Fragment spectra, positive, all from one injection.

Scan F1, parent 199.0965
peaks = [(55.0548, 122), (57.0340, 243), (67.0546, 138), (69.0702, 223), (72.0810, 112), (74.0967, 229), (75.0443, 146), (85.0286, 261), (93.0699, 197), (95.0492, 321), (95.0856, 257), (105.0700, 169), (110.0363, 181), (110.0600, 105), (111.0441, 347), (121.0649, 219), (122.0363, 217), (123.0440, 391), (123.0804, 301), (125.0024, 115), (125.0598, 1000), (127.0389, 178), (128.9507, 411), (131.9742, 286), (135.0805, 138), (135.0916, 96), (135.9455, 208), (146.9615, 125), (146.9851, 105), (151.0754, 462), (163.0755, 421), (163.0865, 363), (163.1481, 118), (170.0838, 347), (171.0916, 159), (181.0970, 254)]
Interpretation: Mass differences fit 2 H2O to 163.0755, CH2O2 + H2O to 135.0805, C5H8O4 to 67.0546. Small ions: 171.0916 C11H11N2+, 151.0754 C9H11O2+, 135.0916 C8H11N2+, 135.0805 C9H11O+, 127.0389 C6H7O3+, 125.0598 C7H9O2+, 123.0804 C8H11O+, 123.0440 C7H7O2+, 121.0649 C8H9O+, 111.0441 C6H7O2+, 105.0700 C8H9+, 95.0856 C7H11+, 95.0492 C6H7O+, 93.0699 C7H9+, 85.0286 C4H5O2+, 75.0443 C3H7O2+, 69.0702 C5H9+, 67.0546 C5H7+, 57.0340 C3H5O+. Retention time: 112 s.

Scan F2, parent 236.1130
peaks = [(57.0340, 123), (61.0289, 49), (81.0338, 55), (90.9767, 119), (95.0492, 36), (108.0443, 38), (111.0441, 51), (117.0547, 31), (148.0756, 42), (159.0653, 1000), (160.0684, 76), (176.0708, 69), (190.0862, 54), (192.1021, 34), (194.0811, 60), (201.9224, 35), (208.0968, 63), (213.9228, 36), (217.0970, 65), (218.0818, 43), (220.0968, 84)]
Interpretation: Likely triacetin, CC(=O)OCC(COC(C)=O)OC(C)=O (C9H14O6, [M+NH4]+). Confidence 0.83. Retention time: 113 s.
Chance of each structure for C9H14O6 [M+NH4]+: triacetin, CC(=O)OCC(COC(C)=O)OC(C)=O 0.83; none of these 0.17
Peak assignments: 57.0340 C3H5O+; 61.0289 C2H5O2+; 81.0338 C5H5O+; 111.0441 C6H7O2+; 159.0653 C7H11O4+

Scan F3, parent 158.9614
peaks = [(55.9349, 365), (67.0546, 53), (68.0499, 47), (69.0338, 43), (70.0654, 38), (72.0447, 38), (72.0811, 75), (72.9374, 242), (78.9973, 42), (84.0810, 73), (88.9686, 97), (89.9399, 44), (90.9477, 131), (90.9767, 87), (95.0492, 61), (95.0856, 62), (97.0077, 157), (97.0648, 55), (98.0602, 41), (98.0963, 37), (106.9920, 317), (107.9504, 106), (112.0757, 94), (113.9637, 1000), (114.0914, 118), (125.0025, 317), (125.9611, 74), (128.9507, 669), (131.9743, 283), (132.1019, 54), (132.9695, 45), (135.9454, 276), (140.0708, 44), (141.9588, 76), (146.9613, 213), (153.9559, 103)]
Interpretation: Reads as inorganic or metal-containing ion. Confidence 0.80. Retention time: 117 s.

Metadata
Organism or sample type: Homo sapiens
Acquired on: Q Exactive
Material: human milk
Accession: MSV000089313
